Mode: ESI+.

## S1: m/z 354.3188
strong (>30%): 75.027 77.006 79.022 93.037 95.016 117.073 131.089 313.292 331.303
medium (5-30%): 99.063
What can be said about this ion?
Unknown. tR 9.1 min.

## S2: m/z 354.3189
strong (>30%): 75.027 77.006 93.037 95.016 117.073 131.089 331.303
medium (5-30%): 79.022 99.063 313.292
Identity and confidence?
Unassigned. tR 9.2 min.

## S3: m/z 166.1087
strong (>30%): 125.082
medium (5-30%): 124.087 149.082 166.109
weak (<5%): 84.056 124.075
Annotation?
Precursor loses NH3 to 149.082. Low-mass fragments fit 125.082 C5H9N4+. tR 9.2 min.

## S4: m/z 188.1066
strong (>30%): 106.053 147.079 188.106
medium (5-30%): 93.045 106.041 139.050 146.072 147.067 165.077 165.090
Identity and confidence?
Low-mass fragments fit 146.072 C8H8N3+. tR 9.2 min.

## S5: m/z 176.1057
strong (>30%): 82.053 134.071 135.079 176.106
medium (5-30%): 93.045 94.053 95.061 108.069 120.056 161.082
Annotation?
Low-mass fragments fit 161.082 C7H13O4+, 120.056 C6H6N3+. tR 9.1 min.

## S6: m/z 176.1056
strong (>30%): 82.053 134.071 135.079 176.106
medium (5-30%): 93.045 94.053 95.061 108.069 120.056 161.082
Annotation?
Low-mass fragments fit 161.082 C7H13O4+, 120.056 C6H6N3+. tR 9.2 min.

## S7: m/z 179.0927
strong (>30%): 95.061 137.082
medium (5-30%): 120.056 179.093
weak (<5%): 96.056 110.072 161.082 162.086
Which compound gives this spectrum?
Precursor loses C2H2O to 137.082. Low-mass fragments fit 120.056 C6H6N3+, 95.061 C5H7N2+. tR 9.2 min.

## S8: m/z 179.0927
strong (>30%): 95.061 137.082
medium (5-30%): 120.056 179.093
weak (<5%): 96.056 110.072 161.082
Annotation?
Precursor loses C2H2O to 137.082. Low-mass fragments fit 120.056 C6H6N3+, 95.061 C5H7N2+. tR 9.1 min.

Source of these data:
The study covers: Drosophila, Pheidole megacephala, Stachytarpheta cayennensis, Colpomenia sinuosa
MS platform: Q Exactive
Preparation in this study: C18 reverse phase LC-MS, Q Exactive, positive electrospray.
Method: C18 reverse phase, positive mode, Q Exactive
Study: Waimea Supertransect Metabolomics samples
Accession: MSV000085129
